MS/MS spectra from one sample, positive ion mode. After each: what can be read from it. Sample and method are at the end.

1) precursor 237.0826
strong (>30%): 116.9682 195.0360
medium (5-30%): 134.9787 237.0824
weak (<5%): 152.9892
Likely calcium adduct ion: CaC8H21O3S+. (p = 0.93). Elutes at 3214 s.

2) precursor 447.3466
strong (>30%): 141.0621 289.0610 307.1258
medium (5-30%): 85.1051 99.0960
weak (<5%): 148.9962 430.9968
Ion formula probably C28H47O4+. Some main peaks are unassigned, so the spectrum may be mixed. Elutes at 3212 s.

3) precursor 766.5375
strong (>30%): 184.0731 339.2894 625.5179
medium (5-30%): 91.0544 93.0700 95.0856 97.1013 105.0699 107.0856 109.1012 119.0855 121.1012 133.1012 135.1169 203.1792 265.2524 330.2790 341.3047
Composition C43H77NO8P+; not identified further. (p = 1.00). Elutes at 3212 s.
Peak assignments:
- 341.3047: C21H41O3+
- 339.2894: C21H39O3+
- 330.2790: C22H36NO+
- 265.2524: C18H33O+
- 203.1792: C15H23+
- 184.0731: C5H15NO4P+
- 135.1169: C10H15+
- 133.1012: C10H13+
- 121.1012: C9H13+
- 119.0855: C9H11+
- 109.1012: C8H13+
- 107.0856: C8H11+
- 105.0699: C8H9+
- 97.1013: C7H13+
- 95.0856: C7H11+
- 93.0700: C7H9+
- 91.0544: C7H7+

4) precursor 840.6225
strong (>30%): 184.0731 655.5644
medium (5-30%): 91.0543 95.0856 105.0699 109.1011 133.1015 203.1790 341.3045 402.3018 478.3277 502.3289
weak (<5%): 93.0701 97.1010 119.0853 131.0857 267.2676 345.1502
Fragments with one fitting formula: 133.1015 C10H13+, 109.1011 C8H13+, 105.0699 C8H9+, 95.0856 C7H11+, 91.0543 C7H7+. Elutes at 3159 s.

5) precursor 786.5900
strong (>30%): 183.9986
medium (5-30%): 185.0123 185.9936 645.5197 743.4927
Ion formula probably C44H83NO8P+. The selected precursor is its M+2 isotope peak. Elutes at 3180 s.

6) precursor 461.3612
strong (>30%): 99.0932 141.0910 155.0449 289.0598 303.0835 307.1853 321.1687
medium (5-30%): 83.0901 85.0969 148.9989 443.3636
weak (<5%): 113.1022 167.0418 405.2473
Ion formula probably C29H49O4+. This scan alone may not settle the call. Some main peaks are unassigned, so the spectrum may be mixed. Elutes at 3162 s.

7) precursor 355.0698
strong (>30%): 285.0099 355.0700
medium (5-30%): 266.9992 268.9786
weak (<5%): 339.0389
Reads as siloxane background ion. (p = 0.95). Elutes at 3179 s.

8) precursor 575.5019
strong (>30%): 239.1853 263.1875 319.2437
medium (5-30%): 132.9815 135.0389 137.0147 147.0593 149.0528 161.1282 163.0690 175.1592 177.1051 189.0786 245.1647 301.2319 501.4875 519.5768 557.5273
Composition C37H67O4+; not identified further. This scan alone may not settle the call. Elutes at 3160 s.

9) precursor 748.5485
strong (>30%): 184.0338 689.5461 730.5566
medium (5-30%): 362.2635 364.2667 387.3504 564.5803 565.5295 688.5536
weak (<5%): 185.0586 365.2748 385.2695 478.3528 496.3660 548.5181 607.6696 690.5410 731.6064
Ion formula probably C40H79NO9P+. This scan alone may not settle the call. Elutes at 3063 s.

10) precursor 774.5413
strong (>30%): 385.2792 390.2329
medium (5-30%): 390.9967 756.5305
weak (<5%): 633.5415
Ion formula probably C45H77NO7P+. This scan alone may not settle the call. (p = 0.80). Elutes at 3214 s.
Peak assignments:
- 756.5305: C45H75NO6P+ loss of H2O

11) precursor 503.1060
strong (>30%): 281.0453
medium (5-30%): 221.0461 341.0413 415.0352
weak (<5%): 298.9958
Reads as siloxane background ion. This scan alone may not settle the call. (p = 0.93). Elutes at 3136 s.

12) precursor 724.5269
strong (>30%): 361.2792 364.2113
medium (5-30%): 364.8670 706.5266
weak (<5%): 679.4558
Composition C41H75NO7P+; not identified further. This scan alone may not settle the call. Elutes at 3233 s.

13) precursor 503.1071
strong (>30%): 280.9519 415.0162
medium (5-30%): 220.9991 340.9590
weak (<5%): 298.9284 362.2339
Reads as siloxane background ion. This scan alone may not settle the call. (p = 0.93). Elutes at 3223 s.

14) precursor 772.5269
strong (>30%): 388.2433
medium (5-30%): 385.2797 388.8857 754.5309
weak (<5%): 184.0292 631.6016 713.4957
Composition C45H75NO7P+; not identified further. This scan alone may not settle the call. Elutes at 3057 s.

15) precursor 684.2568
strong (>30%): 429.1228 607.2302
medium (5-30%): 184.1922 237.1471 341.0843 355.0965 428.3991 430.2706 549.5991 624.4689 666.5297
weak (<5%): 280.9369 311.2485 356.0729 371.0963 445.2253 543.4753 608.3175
Reads as siloxane background ion. This scan alone may not settle the call. (p = 0.93). Elutes at 3078 s.

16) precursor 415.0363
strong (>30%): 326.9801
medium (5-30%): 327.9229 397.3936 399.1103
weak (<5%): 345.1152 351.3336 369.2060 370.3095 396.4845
Reads as inorganic or metal-containing ion. This scan alone may not settle the call. (p = 0.78). Elutes at 3224 s.

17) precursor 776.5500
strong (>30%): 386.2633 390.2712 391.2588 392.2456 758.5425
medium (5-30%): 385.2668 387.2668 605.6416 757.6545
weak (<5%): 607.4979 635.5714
Composition C45H77NO7P+; not identified further. The selected precursor is its M+2 isotope peak. Elutes at 3222 s.

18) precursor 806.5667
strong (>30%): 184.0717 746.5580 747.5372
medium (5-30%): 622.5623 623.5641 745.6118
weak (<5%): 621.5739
Ion formula probably C46H81NO8P+. Elutes at 3109 s.

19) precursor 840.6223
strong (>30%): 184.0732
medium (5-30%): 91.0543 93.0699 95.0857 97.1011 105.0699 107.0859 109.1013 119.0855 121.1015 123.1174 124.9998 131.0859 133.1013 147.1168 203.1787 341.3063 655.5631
Fragments with one fitting formula: 147.1168 C11H15+, 133.1013 C10H13+, 131.0859 C10H11+, 123.1174 C9H15+, 121.1015 C9H13+, 119.0855 C9H11+, 109.1013 C8H13+, 107.0859 C8H11+, 105.0699 C8H9+, 97.1011 C7H13+, 95.0857 C7H11+, 93.0699 C7H9+, 91.0543 C7H7+. Often a marker: 91.0543 (benzyl or tropylium); isomers are possible. Elutes at 3092 s.

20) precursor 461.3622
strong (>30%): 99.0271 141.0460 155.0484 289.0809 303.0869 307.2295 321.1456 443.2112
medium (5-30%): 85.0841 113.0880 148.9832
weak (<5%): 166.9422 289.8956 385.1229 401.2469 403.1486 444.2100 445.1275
Ion formula probably C29H49O4+. This scan alone may not settle the call. Some main peaks are unassigned, so the spectrum may be mixed. Elutes at 3062 s.

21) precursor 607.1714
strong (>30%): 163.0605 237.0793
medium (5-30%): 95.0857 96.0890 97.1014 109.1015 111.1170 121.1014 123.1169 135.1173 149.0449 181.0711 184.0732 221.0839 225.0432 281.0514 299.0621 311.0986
Fragments with one fitting formula: 135.1173 C10H15+, 123.1169 C9H15+, 121.1014 C9H13+, 111.1170 C8H15+, 109.1015 C8H13+, 97.1014 C7H13+, 95.0857 C7H11+. Elutes at 3084 s.

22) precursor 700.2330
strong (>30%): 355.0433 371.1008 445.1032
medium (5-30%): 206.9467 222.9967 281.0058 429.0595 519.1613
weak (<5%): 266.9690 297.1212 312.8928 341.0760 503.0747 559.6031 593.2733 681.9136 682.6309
No annotation. Elutes at 3206 s.

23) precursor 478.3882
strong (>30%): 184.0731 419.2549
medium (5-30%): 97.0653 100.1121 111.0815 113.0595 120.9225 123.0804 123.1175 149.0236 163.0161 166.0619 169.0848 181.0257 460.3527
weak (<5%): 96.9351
Fragments with one fitting formula: 123.1175 C9H15+, 123.0804 C8H11O+, 100.1121 C6H14N+, 97.0653 C6H9O+. Elutes at 3218 s.

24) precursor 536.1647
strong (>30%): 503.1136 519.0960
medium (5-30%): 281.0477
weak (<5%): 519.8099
Reads as siloxane background ion. This scan alone may not settle the call. (p = 0.93). Elutes at 3221 s.

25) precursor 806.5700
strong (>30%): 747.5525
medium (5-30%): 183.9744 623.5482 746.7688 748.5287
Ion formula probably C46H81NO8P+. This scan alone may not settle the call. Elutes at 3234 s.

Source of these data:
Sample origin: Mus musculus
Mass spectrometer: LTQ Orbitrap Velos
Preparation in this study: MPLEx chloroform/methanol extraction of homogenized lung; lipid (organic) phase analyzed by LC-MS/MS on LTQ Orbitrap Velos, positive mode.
Time: 7 days
Material: lung
Method: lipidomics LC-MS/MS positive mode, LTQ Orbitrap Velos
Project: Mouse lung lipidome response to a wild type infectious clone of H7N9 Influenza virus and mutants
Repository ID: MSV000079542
